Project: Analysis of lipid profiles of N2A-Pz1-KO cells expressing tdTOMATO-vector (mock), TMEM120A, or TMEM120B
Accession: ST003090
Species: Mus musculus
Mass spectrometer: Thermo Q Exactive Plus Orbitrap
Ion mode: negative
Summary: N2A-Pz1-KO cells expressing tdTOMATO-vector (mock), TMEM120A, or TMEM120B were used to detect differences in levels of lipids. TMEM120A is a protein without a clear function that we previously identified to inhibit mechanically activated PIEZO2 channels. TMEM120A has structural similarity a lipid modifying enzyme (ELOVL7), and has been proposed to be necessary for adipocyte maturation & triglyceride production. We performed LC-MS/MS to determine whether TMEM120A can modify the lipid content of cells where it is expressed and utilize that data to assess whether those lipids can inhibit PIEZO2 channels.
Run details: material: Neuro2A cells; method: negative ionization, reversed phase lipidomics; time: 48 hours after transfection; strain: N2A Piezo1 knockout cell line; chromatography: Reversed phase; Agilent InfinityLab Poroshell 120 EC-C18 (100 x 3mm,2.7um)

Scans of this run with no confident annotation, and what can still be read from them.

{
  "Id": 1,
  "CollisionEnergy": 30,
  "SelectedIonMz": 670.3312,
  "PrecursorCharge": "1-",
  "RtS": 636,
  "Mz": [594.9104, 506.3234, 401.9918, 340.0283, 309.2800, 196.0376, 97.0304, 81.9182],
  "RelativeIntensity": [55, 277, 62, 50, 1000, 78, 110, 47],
  "annotation": ["", "", "", "", "C20H37O2-", "", "", ""]
}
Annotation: A weak lead: LPE 24:4, C29H52NO7P, [M+CF3COO]-. This ion alone may not settle the call.

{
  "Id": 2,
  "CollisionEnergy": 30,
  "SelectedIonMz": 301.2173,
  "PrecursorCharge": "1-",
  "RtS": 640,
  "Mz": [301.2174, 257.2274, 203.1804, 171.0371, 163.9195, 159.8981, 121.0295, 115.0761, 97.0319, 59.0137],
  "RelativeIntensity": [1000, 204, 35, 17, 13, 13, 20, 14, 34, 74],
  "annotation": ["precursor", "C19H29- loss of CO2", "C15H23- loss of C5H6O2", "", "", "", "C7H5O2- loss of C13H24", "C6H11O2- loss of C14H18", "", "C2H3O2-"]
}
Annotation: Probably FA 20:5, C20H30O2, as [M-H]-.

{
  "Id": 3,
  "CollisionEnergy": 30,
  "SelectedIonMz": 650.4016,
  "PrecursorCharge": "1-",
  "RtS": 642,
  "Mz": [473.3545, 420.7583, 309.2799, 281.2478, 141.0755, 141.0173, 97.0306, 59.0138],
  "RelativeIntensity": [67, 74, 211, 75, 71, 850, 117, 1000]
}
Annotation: Low-mass fragments fit 97.0306 C5H5O2-, 59.0138 C2H3O2-.
